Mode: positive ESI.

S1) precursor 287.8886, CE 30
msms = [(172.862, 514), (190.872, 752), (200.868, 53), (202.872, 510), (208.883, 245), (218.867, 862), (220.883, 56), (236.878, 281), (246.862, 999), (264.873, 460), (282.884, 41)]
Reads as inorganic or metal-containing ion. It comes off at 1 s.

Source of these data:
Organism or sample type: Lacticaseibacillus casei
Instrument: Thermo Orbitrap Exploris 120
Sample metadata: dose: 1.5 mM; method: positive ion mode, reversed phase; time: 2 hours; genotype: evolved strain; treatment: hydrogen peroxide oxidative stress; medium: MRS; material: bacterial cells
Title: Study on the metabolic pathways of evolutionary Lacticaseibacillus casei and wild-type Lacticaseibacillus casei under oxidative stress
